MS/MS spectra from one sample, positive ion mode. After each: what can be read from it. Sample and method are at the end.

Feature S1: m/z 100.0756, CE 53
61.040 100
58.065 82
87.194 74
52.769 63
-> Best ion formula, uncertain: C5H10NO+. Much of the strong signal is not assigned to this ion. tR 31.5 min.

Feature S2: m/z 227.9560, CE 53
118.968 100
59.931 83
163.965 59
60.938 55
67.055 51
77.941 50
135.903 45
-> Likely inorganic or metal-containing ion. tR 31.6 min.

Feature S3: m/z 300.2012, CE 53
283.176 100 C12H27O7+ (loss of NH3)
89.060 37 C4H9O2+ (*CCOCCO)
92.001 25
169.702 20
182.760 18
145.676 16
140.353 16
61.387 15
50.114 14
-> Likely Hexaethylene glycol, OCCOCCOCCOCCOCCOCCO (C12H26O7, [M+NH4]+). This scan alone may not settle the call. tR 31.9 min.
Possible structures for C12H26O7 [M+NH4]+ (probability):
  Hexaethylene glycol, OCCOCCOCCOCCOCCOCCO (71%)
  not listed (29%)

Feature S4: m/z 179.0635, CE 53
179.064 100 C9H11N2S+ (precursor)
92.002 55
136.022 39 C7H6NS+ (loss of C2H5N)
135.014 25 C7H5NS+•
164.040 18 C8H8N2S+•
113.013 15
-> C9H11N2S+; most likely C9H10N2S as [M+H]+. No structure assigned. This scan alone may not settle the call. tR 32.2 min.
Possible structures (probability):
  N,N-dimethyl-1,3-benzothiazol-2-amine, CN(C)c1nc2ccccc2s1 as [M+H]+ (17%)
  N,N-dimethyl-1,3-benzothiazol-1-ium-1-amine, CN(C)[s+]1cnc2ccccc21 as [M]+ (5%)
  not listed (78%)

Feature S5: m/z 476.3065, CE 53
476.307 100 C20H46NO11+ (precursor)
459.280 57 C20H43O11+ (loss of NH3)
89.060 55 C4H9O2+ (*CCOCCO)
254.880 25
190.224 23
210.045 21
163.981 20
-> Likely decaethylene glycol, OCCOCCOCCOCCOCCOCCOCCOCCOCCOCCO (C20H42O11, [M+NH4]+). tR 31.5 min.
Possible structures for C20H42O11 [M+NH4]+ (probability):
  decaethylene glycol, OCCOCCOCCOCCOCCOCCOCCOCCOCCOCCO (75%)
  not listed (25%)

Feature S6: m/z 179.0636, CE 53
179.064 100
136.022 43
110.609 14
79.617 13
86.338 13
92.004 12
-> Ion formula C9H11N2S+; adduct and structure open. This scan alone may not settle the call. tR 31.0 min.

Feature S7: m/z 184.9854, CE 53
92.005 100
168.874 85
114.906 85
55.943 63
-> Likely inorganic or metal-containing ion. The spectrum may be mixed. tR 31.2 min.

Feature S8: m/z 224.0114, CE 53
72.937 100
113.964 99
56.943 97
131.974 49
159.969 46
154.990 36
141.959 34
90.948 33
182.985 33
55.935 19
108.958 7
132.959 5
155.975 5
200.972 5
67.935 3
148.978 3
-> Likely inorganic or metal-containing ion. tR 30.9 min.

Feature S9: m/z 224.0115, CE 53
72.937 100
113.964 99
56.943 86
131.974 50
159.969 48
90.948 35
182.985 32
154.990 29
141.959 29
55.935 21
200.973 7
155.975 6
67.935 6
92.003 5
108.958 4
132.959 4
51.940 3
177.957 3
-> Likely inorganic or metal-containing ion. tR 31.7 min.

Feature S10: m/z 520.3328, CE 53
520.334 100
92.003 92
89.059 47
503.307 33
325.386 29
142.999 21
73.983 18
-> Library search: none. Formula: undetermined. Precursor loses NH3 to 503.307. tR 32.2 min.

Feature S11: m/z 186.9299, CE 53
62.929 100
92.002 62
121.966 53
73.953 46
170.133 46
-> Likely inorganic or metal-containing ion. tR 31.6 min.

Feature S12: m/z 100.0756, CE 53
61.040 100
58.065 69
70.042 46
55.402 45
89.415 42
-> Ion formula C5H10NO+; adduct and structure open. Much of the strong signal is not assigned to this ion. tR 31.8 min.

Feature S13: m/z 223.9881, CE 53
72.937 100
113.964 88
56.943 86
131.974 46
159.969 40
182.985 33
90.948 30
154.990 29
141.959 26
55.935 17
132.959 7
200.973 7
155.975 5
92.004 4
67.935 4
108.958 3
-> Likely inorganic or metal-containing ion. The spectrum may be mixed. tR 31.9 min.

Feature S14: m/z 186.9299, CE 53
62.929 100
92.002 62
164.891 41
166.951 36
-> Likely inorganic or metal-containing ion. tR 31.2 min.

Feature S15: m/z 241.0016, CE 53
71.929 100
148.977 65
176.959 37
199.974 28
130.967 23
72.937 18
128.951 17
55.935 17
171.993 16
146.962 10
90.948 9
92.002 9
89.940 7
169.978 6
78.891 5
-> Likely inorganic or metal-containing ion. tR 31.5 min.

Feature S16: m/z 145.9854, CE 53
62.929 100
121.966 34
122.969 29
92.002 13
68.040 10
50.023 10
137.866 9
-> Likely inorganic or metal-containing ion. tR 31.1 min.

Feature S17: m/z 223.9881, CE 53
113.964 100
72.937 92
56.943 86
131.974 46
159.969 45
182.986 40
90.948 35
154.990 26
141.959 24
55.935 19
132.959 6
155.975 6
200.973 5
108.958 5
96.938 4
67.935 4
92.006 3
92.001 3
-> Likely inorganic or metal-containing ion. The spectrum may be mixed. tR 32.3 min.

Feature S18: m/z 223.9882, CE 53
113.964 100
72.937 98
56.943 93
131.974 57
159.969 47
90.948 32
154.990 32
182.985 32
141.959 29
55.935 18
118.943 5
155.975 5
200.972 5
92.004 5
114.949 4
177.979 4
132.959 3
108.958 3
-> Likely inorganic or metal-containing ion. The spectrum may be mixed. tR 31.1 min.

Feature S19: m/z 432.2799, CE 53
415.255 100 C18H39O10+ (loss of NH3)
432.279 65 C18H42NO10+ (precursor)
89.060 37 C4H9O2+
133.086 17 C6H13O3+
67.083 11
-> [M+NH4]+ of C18H38O10; best candidate, uncertain: Nonaethylene glycol, OCCOCCOCCOCCOCCOCCOCCOCCOCCO. The call may need more than this one scan. tR 31.3 min.
Possible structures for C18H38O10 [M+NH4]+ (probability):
  Nonaethylene glycol, OCCOCCOCCOCCOCCOCCOCCOCCOCCO (52%)
  not listed (48%)

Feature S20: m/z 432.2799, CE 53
415.253 100 C18H39O10+ (loss of NH3)
432.283 93 C18H42NO10+ (precursor)
89.060 36 C4H9O2+
81.019 20 CH5O4+
92.001 19
-> Tentatively Nonaethylene glycol, OCCOCCOCCOCCOCCOCCOCCOCCOCCO or a related isomer (C18H38O10, [M+NH4]+). This scan alone may not settle the call. tR 31.7 min.
Possible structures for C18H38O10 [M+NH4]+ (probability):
  Nonaethylene glycol, OCCOCCOCCOCCOCCOCCOCCOCCOCCO (33%)
  not listed (67%)

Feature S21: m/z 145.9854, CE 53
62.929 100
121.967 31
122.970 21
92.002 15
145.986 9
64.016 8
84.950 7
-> Likely inorganic or metal-containing ion. tR 31.8 min.

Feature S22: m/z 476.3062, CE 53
476.306 100 C20H46NO11+ (precursor)
459.281 50 C20H43O11+ (loss of NH3)
89.060 47 C4H9O2+
453.879 22
334.286 19
131.850 18
-> [M+NH4]+ of C20H42O11; best candidate, uncertain: decaethylene glycol, OCCOCCOCCOCCOCCOCCOCCOCCOCCOCCO. tR 31.1 min.
Possible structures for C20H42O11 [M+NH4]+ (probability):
  decaethylene glycol, OCCOCCOCCOCCOCCOCCOCCOCCOCCOCCO (59%)
  not listed (41%)

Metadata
MS platform: Thermo Q Exactive Orbitrap
Run type: blank
Data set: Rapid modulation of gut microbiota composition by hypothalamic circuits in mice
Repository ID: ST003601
